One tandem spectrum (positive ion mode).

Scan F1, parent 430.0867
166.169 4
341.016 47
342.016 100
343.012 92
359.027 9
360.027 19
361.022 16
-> No formula scored well. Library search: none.

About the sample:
Acquired on: LTQ Orbitrap
Material: polyphenol standard compound
Run type: standard
Extract: 75% methanol with 0.1% formic acid
Title: MSn study of polyphenol standards
